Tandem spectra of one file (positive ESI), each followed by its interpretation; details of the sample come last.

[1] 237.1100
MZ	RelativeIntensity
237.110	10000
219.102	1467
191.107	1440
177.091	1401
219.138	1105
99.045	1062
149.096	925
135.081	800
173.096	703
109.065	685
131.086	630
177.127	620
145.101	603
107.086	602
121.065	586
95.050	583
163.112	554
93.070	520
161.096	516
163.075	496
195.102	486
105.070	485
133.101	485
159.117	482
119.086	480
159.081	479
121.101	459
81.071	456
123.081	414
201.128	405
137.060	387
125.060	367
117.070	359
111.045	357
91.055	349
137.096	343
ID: Ion formula probably C11H18NaO4+. RT = 281 s.
Peak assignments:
81.071 C6H9+
91.055 C7H7+
93.070 C7H9+
95.050 C6H7O+
99.045 C5H7O2+
105.070 C8H9+
107.086 C8H11+
109.065 C7H9O+
111.045 C6H7O2+
117.070 C9H9+
119.086 C9H11+
121.065 C8H9O+
125.060 C7H9O2+
131.086 C10H11+
133.101 C10H13+
137.060 C8H9O2+
137.096 C9H13O+
145.101 C11H13+ (H5NaO4 lost)
149.096 C10H13O+ (CH5NaO3 lost)
159.081 C11H11O+ (H7NaO3 lost)
161.096 C11H13O+ (H5NaO3 lost)
163.075 C10H11O2+ (CH7NaO2 lost)
163.112 C11H15O+ (H3NaO3 lost)
177.091 C11H13O2+ (H5NaO2 lost)
195.102 C11H15O3+ (H3NaO lost)
237.110 C11H18NaO4+ precursor

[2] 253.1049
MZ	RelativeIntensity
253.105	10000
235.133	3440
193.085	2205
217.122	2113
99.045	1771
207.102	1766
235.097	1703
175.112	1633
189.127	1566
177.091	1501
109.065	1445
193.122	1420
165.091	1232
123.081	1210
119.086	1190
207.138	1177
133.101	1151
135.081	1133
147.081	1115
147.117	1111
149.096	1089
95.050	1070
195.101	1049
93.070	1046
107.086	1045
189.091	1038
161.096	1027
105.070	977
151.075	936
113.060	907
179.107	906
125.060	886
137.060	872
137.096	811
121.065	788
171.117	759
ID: Ion formula C11H18NaO5+; adduct and structure open. Another ion of the same compound would help confirm this. RT = 282 s.
Peak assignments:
93.070 C7H9+
95.050 C6H7O+
99.045 C5H7O2+
105.070 C8H9+
107.086 C8H11+
109.065 C7H9O+
113.060 C6H9O2+
119.086 C9H11+
121.065 C8H9O+
125.060 C7H9O2+
133.101 C10H13+
137.060 C8H9O2+
137.096 C9H13O+
147.081 C10H11O+
149.096 C10H13O+
151.075 C9H11O2+
161.096 C11H13O+ (H5NaO4 lost)
165.091 C10H13O2+ (CH5NaO3 lost)
177.091 C11H13O2+ (H5NaO3 lost)
179.107 C11H15O2+ (H3NaO3 lost)
195.101 C11H15O3+ (H3NaO2 lost)
253.105 C11H18NaO5+ precursor

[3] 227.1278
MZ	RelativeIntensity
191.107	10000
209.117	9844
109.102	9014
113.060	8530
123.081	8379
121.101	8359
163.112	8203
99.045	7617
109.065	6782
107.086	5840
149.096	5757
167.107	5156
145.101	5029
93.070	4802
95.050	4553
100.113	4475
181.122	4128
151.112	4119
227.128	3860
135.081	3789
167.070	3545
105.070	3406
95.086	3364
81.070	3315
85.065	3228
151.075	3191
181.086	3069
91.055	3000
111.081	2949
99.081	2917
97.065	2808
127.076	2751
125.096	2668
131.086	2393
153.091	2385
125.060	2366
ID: Ion C12H19O4+, likely [M+H]+ of C12H18O4; structure open. RT = 282 s.
Peak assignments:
81.070 C6H9+
85.065 C5H9O+
91.055 C7H7+
93.070 C7H9+
95.050 C6H7O+
95.086 C7H11+
97.065 C6H9O+
99.045 C5H7O2+
99.081 C6H11O+
105.070 C8H9+
107.086 C8H11+
109.065 C7H9O+
109.102 C8H13+
111.081 C7H11O+
113.060 C6H9O2+
125.060 C7H9O2+
125.096 C8H13O+
127.076 C7H11O2+
131.086 C10H11+ (C2H8O4 lost)
145.101 C11H13+ (CH6O4 lost)
149.096 C10H13O+ (C2H6O3 lost)
151.075 C9H11O2+ (C3H8O2 lost)
151.112 C10H15O+ (C2H4O3 lost)
153.091 C9H13O2+ (C3H6O2 lost)
163.112 C11H15O+ (CH2O2 + H2O lost)
167.070 C9H11O3+ (C3H8O lost)
167.107 C10H15O2+ (C2H4O2 lost)
181.086 C10H13O3+ (C2H6O lost)
181.122 C11H17O2+ (CH2O2 lost)
191.107 C12H15O2+ (2 H2O lost)
209.117 C12H17O3+ (H2O lost)
227.128 C12H19O4+ precursor

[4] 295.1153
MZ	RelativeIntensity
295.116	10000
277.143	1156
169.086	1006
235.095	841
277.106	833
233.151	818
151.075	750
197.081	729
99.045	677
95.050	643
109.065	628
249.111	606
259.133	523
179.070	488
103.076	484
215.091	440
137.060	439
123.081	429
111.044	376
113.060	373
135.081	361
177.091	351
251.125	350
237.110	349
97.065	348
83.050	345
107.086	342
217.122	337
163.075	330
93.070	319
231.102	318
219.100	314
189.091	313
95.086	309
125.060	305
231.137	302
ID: Ion C13H20NaO6+, likely [M+Na]+ of C13H20O6; structure open. RT = 282 s.
Peak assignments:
83.050 C5H7O+
93.070 C7H9+
95.050 C6H7O+
95.086 C7H11+
97.065 C6H9O+
99.045 C5H7O2+
103.076 C5H11O2+
107.086 C8H11+
109.065 C7H9O+
111.044 C6H7O2+
113.060 C6H9O2+
125.060 C7H9O2+
137.060 C8H9O2+
151.075 C9H11O2+
169.086 C9H13O3+
177.091 C11H13O2+
189.091 C12H13O2+
197.081 C10H13O4+ (C3H7NaO2 lost)
215.091 C8H16NaO5+ (C5H4O lost)
219.100 C11H16NaO3+ (C2H4O3 lost)
235.095 C11H16NaO4+ (C2H4O2 lost)
237.110 C11H18NaO4+ (C2H2O2 lost)
249.111 C12H18NaO4+ (CH2O2 lost)
251.125 C12H20NaO4+ (CO2 lost)
277.106 C13H18NaO5+ (H2O lost)
295.116 C13H20NaO6+ precursor

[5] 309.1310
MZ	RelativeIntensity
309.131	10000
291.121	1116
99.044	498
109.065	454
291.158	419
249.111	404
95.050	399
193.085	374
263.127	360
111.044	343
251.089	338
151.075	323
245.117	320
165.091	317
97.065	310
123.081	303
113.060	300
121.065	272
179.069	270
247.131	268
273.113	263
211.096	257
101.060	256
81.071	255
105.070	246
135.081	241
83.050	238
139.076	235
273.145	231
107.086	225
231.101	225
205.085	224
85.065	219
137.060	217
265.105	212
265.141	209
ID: Ion C14H22NaO6+, likely [M+Na]+ of C14H22O6; structure open. RT = 285 s.
Peak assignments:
81.071 C6H9+
83.050 C5H7O+
85.065 C5H9O+
95.050 C6H7O+
97.065 C6H9O+
99.044 C5H7O2+
101.060 C5H9O2+
105.070 C8H9+
107.086 C8H11+
109.065 C7H9O+
111.044 C6H7O2+
113.060 C6H9O2+
121.065 C8H9O+
137.060 C8H9O2+
139.076 C8H11O2+
151.075 C9H11O2+
165.091 C10H13O2+
179.069 C8H12NaO3+
193.085 C9H14NaO3+
205.085 C10H14NaO3+
211.096 C11H15O4+ (C3H7NaO2 lost)
247.131 C13H20NaO3+ (CH2O3 lost)
249.111 C12H18NaO4+ (C2H4O2 lost)
251.089 C11H16NaO5+ (C3H6O lost)
263.127 C13H20NaO4+ (CH2O2 lost)
265.105 C12H18NaO5+ (C2H4O lost)
265.141 C13H22NaO4+ (CO2 lost)
291.121 C14H20NaO5+ (H2O lost)
309.131 C14H22NaO6+ precursor

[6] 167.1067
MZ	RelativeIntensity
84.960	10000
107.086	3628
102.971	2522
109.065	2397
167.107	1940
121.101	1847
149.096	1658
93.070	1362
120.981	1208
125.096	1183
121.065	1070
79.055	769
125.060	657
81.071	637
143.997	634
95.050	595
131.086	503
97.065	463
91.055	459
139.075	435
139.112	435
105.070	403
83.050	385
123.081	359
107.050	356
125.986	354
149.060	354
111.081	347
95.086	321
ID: Ion C10H15O2+, likely [M+H]+ of C10H14O2; structure open. RT = 286 s

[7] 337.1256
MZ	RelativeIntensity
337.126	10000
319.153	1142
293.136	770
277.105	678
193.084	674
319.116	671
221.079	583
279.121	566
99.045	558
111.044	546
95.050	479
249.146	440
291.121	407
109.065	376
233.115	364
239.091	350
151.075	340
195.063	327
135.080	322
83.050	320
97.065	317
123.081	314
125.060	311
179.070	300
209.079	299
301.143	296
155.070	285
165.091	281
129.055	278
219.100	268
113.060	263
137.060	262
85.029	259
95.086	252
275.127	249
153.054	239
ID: Ion formula probably C15H22NaO7+. A better scan would help confirm this. RT = 287 s.
Peak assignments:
83.050 C5H7O+
85.029 C4H5O2+
95.050 C6H7O+
95.086 C7H11+
97.065 C6H9O+
99.045 C5H7O2+
109.065 C7H9O+
111.044 C6H7O2+
113.060 C6H9O2+
125.060 C7H9O2+
129.055 C6H9O3+
137.060 C8H9O2+
151.075 C9H11O2+
153.054 C8H9O3+
155.070 C8H11O3+
165.091 C10H13O2+
193.084 C9H14NaO3+
195.063 C8H12NaO4+
209.079 C9H14NaO4+
219.100 C11H16NaO3+
221.079 C10H14NaO4+
233.115 C12H18NaO3+
275.127 C14H20NaO4+ (CH2O3 lost)
277.105 C13H18NaO5+ (C2H4O2 lost)
279.121 C13H20NaO5+ (C2H2O2 lost)
291.121 C14H20NaO5+ (CH2O2 lost)
293.136 C14H22NaO5+ (CO2 lost)
319.116 C15H20NaO6+ (H2O lost)
337.126 C15H22NaO7+ precursor

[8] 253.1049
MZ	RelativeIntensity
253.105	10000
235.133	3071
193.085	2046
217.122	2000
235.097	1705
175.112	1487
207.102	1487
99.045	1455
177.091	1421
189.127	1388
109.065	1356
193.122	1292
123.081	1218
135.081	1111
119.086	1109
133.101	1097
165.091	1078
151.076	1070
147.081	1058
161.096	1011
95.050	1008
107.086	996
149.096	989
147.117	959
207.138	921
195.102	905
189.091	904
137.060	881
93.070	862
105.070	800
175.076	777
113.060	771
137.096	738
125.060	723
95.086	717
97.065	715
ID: Ion C11H18NaO5+, likely [M+Na]+ of C11H18O5; structure open. RT = 288 s.
Peak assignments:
93.070 C7H9+
95.050 C6H7O+
95.086 C7H11+
97.065 C6H9O+
99.045 C5H7O2+
105.070 C8H9+
107.086 C8H11+
109.065 C7H9O+
113.060 C6H9O2+
119.086 C9H11+
125.060 C7H9O2+
133.101 C10H13+
137.060 C8H9O2+
137.096 C9H13O+
147.081 C10H11O+
149.096 C10H13O+
151.076 C9H11O2+
161.096 C11H13O+ (H5NaO4 lost)
165.091 C10H13O2+ (CH5NaO3 lost)
175.076 C11H11O2+ (H7NaO3 lost)
177.091 C11H13O2+ (H5NaO3 lost)
195.102 C11H15O3+ (H3NaO2 lost)
253.105 C11H18NaO5+ precursor

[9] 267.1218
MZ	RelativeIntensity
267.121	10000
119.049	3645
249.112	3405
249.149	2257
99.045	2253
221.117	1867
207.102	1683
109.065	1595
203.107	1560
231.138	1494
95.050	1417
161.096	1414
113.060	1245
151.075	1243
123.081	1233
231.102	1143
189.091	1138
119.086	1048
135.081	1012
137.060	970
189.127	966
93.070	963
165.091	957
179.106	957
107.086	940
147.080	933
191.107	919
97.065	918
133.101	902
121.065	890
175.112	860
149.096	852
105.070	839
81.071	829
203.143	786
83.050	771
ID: Ion formula probably C14H19O5+. A better scan would help confirm this. RT = 288 s.
Peak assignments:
81.071 C6H9+
83.050 C5H7O+
93.070 C7H9+
95.050 C6H7O+
97.065 C6H9O+
99.045 C5H7O2+
105.070 C8H9+
107.086 C8H11+
109.065 C7H9O+
113.060 C6H9O2+
119.049 C8H7O+
119.086 C9H11+
121.065 C8H9O+
133.101 C10H13+
137.060 C8H9O2+
147.080 C10H11O+
149.096 C10H13O+
151.075 C9H11O2+
161.096 C11H13O+
165.091 C10H13O2+
175.112 C12H15O+ (C2H4O4 lost)
179.106 C11H15O2+ (C3H4O3 lost)
189.091 C12H13O2+ (C2H6O3 lost)
189.127 C13H17O+ (CH2O4 lost)
191.107 C12H15O2+ (C2H4O3 lost)
203.107 C13H15O2+ (CH2O2 + H2O lost)
207.102 C12H15O3+ (C2H4O2 lost)
231.102 C14H15O3+ (2 H2O lost)
267.121 C14H19O5+ precursor

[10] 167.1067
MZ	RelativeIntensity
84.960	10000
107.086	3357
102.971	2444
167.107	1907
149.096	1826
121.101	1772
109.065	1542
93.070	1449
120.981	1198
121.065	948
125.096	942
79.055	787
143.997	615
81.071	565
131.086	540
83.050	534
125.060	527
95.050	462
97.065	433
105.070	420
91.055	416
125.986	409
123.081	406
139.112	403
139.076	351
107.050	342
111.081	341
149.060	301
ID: Ion C10H15O2+, likely [M+H]+ of C10H14O2; structure open. Much of the strong signal is not assigned to this ion. RT = 292 s

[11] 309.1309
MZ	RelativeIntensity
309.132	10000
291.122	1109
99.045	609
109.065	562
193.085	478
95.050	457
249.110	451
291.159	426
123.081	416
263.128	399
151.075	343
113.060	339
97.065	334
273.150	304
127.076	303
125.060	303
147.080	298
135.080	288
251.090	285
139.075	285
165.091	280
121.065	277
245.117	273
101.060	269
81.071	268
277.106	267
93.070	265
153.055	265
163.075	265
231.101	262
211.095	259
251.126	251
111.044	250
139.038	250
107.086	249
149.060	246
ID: Ion C14H22NaO6+, likely [M+Na]+ of C14H22O6; structure open. RT = 292 s.
Peak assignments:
81.071 C6H9+
93.070 C7H9+
95.050 C6H7O+
97.065 C6H9O+
99.045 C5H7O2+
101.060 C5H9O2+
107.086 C8H11+
109.065 C7H9O+
111.044 C6H7O2+
113.060 C6H9O2+
121.065 C8H9O+
125.060 C7H9O2+
127.076 C7H11O2+
139.038 C5H8NaO3+
139.075 C8H11O2+
147.080 C10H11O+
149.060 C9H9O2+
151.075 C9H11O2+
153.055 C8H9O3+
163.075 C10H11O2+
165.091 C10H13O2+
193.085 C9H14NaO3+
211.095 C9H16NaO4+ (C5H6O2 lost)
249.110 C12H18NaO4+ (C2H4O2 lost)
251.090 C11H16NaO5+ (C3H6O lost)
251.126 C12H20NaO4+ (C2H2O2 lost)
277.106 C13H18NaO5+ (CH4O lost)
309.132 C14H22NaO6+ precursor

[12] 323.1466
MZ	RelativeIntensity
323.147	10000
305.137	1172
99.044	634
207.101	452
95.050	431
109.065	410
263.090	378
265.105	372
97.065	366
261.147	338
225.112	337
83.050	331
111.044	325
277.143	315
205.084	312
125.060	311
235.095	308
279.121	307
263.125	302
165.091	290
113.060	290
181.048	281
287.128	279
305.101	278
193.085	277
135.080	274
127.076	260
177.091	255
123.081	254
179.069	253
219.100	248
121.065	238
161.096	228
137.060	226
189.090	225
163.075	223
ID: Ion C15H24NaO6+, likely [M+Na]+ of C15H24O6; structure open. RT = 293 s.
Peak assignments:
83.050 C5H7O+
95.050 C6H7O+
97.065 C6H9O+
99.044 C5H7O2+
109.065 C7H9O+
111.044 C6H7O2+
113.060 C6H9O2+
121.065 C8H9O+
125.060 C7H9O2+
127.076 C7H11O2+
137.060 C8H9O2+
161.096 C11H13O+
165.091 C10H13O2+
177.091 C11H13O2+
179.069 C8H12NaO3+
181.048 C7H10NaO4+
193.085 C9H14NaO3+
205.084 C10H14NaO3+
207.101 C10H16NaO3+
219.100 C11H16NaO3+
225.112 C12H17O4+ (C3H7NaO2 lost)
235.095 C11H16NaO4+ (C4H8O2 lost)
261.147 C14H22NaO3+ (CH2O3 lost)
263.090 C12H16NaO5+ (C3H8O lost)
263.125 C13H20NaO4+ (C2H4O2 lost)
265.105 C12H18NaO5+ (C3H6O lost)
277.143 C14H22NaO4+ (CH2O2 lost)
279.121 C13H20NaO5+ (C2H4O lost)
305.137 C15H22NaO5+ (H2O lost)
323.147 C15H24NaO6+ precursor

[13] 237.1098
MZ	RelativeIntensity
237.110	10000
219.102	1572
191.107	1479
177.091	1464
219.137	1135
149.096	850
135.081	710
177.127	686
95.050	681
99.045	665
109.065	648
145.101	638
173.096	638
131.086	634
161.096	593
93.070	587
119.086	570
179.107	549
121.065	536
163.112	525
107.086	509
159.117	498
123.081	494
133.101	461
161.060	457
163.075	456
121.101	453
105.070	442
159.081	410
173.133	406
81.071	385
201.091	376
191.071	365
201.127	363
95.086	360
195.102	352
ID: Ion formula probably C11H18NaO4+. RT = 294 s.
Peak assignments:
81.071 C6H9+
93.070 C7H9+
95.050 C6H7O+
95.086 C7H11+
99.045 C5H7O2+
105.070 C8H9+
107.086 C8H11+
109.065 C7H9O+
119.086 C9H11+
121.065 C8H9O+
131.086 C10H11+
133.101 C10H13+
145.101 C11H13+ (H5NaO4 lost)
149.096 C10H13O+ (CH5NaO3 lost)
159.081 C11H11O+ (H7NaO3 lost)
161.096 C11H13O+ (H5NaO3 lost)
163.075 C10H11O2+ (CH7NaO2 lost)
163.112 C11H15O+ (H3NaO3 lost)
177.091 C11H13O2+ (H5NaO2 lost)
179.107 C11H15O2+ (H3NaO2 lost)
195.102 C11H15O3+ (H3NaO lost)
237.110 C11H18NaO4+ precursor

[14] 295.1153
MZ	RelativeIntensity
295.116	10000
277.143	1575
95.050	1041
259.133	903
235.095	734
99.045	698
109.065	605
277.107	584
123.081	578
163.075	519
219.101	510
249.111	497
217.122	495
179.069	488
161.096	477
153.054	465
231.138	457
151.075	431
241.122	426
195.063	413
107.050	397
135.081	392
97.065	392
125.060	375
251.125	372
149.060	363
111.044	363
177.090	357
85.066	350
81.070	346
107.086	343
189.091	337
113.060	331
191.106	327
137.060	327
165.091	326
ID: Ion C13H20NaO6+, likely [M+Na]+ of C13H20O6; structure open. RT = 295 s.
Peak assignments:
81.070 C6H9+
85.066 C5H9O+
95.050 C6H7O+
97.065 C6H9O+
99.045 C5H7O2+
107.050 C7H7O+
107.086 C8H11+
109.065 C7H9O+
111.044 C6H7O2+
113.060 C6H9O2+
125.060 C7H9O2+
137.060 C8H9O2+
149.060 C9H9O2+
151.075 C9H11O2+
161.096 C11H13O+
163.075 C10H11O2+
165.091 C10H13O2+
179.069 C8H12NaO3+
189.091 C12H13O2+
191.106 C10H16NaO2+
195.063 C8H12NaO4+
235.095 C11H16NaO4+ (C2H4O2 lost)
249.111 C12H18NaO4+ (CH2O2 lost)
251.125 C12H20NaO4+ (CO2 lost)
295.116 C13H20NaO6+ precursor

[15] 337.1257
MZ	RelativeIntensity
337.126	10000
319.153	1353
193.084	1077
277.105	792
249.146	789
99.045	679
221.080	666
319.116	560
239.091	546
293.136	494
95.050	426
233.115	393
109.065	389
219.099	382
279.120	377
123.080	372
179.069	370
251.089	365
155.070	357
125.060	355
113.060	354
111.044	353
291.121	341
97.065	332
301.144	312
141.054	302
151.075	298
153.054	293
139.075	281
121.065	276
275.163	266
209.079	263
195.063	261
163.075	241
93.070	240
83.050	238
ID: Ion formula probably C15H22NaO7+. Another ion of the same compound would help confirm this. RT = 296 s.
Peak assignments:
83.050 C5H7O+
93.070 C7H9+
95.050 C6H7O+
97.065 C6H9O+
99.045 C5H7O2+
109.065 C7H9O+
111.044 C6H7O2+
113.060 C6H9O2+
121.065 C8H9O+
125.060 C7H9O2+
139.075 C8H11O2+
141.054 C7H9O3+
151.075 C9H11O2+
153.054 C8H9O3+
155.070 C8H11O3+
163.075 C10H11O2+
179.069 C8H12NaO3+
193.084 C9H14NaO3+
195.063 C8H12NaO4+
209.079 C9H14NaO4+
219.099 C11H16NaO3+
221.080 C10H14NaO4+
233.115 C12H18NaO3+
239.091 C12H15O5+ (C3H7NaO2 lost)
251.089 C11H16NaO5+ (C4H6O2 lost)
277.105 C13H18NaO5+ (C2H4O2 lost)
279.120 C13H20NaO5+ (C2H2O2 lost)
291.121 C14H20NaO5+ (CH2O2 lost)
319.116 C15H20NaO6+ (H2O lost)
337.126 C15H22NaO7+ precursor

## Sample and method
Species named by the depositors: Lingulodinium
MS platform: Q Exactive
Study design: Environmental metabolomics of seawater dissolved organic matter and sea spray aerosol collected during a spring dinoflagellate red tide at a coastal pier. Samples were taken on successive days to follow changes over the bloom.
Method: positive mode
Setting: coastal pier, red tide bloom
Material: sea spray aerosol (PPL extracted)
Project: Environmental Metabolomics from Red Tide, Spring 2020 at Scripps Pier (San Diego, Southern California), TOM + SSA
